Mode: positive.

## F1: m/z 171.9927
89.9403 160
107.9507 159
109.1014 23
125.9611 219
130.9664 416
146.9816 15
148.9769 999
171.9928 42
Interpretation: Likely inorganic or metal-containing ion. It comes off at 4.2 min.

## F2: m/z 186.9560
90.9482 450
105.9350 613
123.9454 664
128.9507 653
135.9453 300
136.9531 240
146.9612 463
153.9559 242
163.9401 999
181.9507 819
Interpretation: Likely inorganic or metal-containing ion. It comes off at 4.2 min.

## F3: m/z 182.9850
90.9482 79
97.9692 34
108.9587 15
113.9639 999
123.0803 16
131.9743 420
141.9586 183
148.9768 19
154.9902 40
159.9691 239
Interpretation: Likely inorganic or metal-containing ion. It comes off at 4.4 min.

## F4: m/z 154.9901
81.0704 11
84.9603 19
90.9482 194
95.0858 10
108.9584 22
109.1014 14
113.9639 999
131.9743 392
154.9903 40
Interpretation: Likely inorganic or metal-containing ion. It comes off at 4.1 min.

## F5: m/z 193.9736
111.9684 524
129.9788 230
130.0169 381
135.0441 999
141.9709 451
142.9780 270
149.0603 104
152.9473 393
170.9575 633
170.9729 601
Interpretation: Likely inorganic or metal-containing ion. This scan alone may not settle the call. It comes off at 4.4 min.

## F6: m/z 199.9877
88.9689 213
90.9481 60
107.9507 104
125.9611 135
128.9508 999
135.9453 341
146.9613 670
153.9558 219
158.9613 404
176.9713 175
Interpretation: Likely inorganic or metal-containing ion. It comes off at 4.4 min.

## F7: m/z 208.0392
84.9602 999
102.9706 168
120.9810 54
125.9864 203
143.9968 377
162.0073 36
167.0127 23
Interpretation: Probably not a sample metabolite as such: calcium adduct ion, CaC7H10N3O2+. It comes off at 4.4 min.

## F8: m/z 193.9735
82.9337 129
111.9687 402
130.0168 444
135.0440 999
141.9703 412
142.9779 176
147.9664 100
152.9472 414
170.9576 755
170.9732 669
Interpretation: Likely inorganic or metal-containing ion. This scan alone may not settle the call. It comes off at 4.1 min.

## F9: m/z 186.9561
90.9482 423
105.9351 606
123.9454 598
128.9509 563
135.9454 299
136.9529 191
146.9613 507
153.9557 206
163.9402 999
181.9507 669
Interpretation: Likely inorganic or metal-containing ion. It comes off at 4.1 min.

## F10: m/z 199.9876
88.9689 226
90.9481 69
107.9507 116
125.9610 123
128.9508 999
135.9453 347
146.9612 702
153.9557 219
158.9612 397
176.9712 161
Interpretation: Likely inorganic or metal-containing ion. It comes off at 4.1 min.

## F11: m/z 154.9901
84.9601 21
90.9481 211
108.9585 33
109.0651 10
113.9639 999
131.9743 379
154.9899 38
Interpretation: Likely inorganic or metal-containing ion. It comes off at 4.5 min.

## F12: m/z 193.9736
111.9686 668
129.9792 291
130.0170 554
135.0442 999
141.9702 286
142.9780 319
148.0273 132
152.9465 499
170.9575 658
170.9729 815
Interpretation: Likely inorganic or metal-containing ion. This scan alone may not settle the call. It comes off at 4.3 min.

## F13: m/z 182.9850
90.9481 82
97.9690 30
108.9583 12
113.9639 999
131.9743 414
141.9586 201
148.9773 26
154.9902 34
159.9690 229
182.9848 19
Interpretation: Likely inorganic or metal-containing ion. It comes off at 4.2 min.

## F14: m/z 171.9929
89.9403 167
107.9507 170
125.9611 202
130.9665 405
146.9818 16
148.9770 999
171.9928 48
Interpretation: Likely inorganic or metal-containing ion. It comes off at 4.4 min.

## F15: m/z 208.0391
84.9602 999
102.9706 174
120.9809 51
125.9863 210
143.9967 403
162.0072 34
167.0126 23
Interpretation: Probably not a sample metabolite as such: calcium adduct ion, CaC7H10N3O2+. It comes off at 4.2 min.

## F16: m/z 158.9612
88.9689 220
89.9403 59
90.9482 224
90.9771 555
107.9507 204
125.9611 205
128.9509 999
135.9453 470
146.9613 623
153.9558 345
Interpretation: Likely inorganic or metal-containing ion. It comes off at 4.3 min.

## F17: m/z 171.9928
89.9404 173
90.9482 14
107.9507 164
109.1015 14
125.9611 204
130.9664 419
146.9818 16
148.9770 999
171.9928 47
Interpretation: Likely inorganic or metal-containing ion. It comes off at 4.3 min.

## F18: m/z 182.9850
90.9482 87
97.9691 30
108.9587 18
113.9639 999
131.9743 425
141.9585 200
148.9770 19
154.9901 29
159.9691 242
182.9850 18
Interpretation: Likely inorganic or metal-containing ion. It comes off at 4.1 min.

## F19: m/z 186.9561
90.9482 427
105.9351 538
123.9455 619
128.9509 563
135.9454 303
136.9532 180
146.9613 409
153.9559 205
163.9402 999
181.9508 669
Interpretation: Likely inorganic or metal-containing ion. It comes off at 4.3 min.

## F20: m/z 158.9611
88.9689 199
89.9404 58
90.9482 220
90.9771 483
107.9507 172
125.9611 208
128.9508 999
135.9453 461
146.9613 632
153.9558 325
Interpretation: Likely inorganic or metal-containing ion. It comes off at 4.2 min.

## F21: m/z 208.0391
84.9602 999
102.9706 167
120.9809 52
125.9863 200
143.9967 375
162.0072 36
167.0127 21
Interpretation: Probably not a sample metabolite as such: calcium adduct ion, CaC7H10N3O2+. It comes off at 4.1 min.

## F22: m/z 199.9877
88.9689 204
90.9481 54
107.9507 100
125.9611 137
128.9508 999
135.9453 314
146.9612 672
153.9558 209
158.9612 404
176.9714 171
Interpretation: Likely inorganic or metal-containing ion. It comes off at 4.2 min.

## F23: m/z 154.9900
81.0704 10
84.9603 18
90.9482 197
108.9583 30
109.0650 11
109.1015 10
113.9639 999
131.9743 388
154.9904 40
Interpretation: Likely inorganic or metal-containing ion. It comes off at 4.3 min.

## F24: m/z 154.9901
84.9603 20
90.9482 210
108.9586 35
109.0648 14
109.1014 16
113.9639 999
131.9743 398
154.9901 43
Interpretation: Likely inorganic or metal-containing ion. It comes off at 4.2 min.

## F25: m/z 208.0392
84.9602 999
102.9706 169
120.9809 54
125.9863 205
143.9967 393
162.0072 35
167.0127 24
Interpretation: Probably not a sample metabolite as such: calcium adduct ion, CaC7H10N3O2+. It comes off at 4.5 min.

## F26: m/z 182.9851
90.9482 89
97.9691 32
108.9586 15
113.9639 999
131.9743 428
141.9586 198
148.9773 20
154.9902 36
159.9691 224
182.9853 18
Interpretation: Likely inorganic or metal-containing ion. It comes off at 4.4 min.

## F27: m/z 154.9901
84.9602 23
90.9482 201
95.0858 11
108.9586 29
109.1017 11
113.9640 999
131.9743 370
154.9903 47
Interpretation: Likely inorganic or metal-containing ion. It comes off at 4.4 min.

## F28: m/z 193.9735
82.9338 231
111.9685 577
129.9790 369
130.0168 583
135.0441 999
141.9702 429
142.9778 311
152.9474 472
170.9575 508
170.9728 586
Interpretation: Likely inorganic or metal-containing ion. This scan alone may not settle the call. It comes off at 4.2 min.

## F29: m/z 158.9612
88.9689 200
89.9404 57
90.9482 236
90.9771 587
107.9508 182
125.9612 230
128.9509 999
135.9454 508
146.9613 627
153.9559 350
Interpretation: Likely inorganic or metal-containing ion. It comes off at 4.4 min.

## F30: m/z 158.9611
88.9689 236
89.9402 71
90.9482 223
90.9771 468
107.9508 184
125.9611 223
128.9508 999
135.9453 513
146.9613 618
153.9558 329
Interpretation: Likely inorganic or metal-containing ion. It comes off at 4.1 min.

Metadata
Instrument: Q Exactive
Run details: material: standard 7-carboxy-L-NGG; method: Q Exactive, positive mode, top5 DDA; run type: standard
Study: Pseudonitzschia Cell Extracts 191228
Keywords: Pseudo-Nitzschia, Metabolomics, GNPS
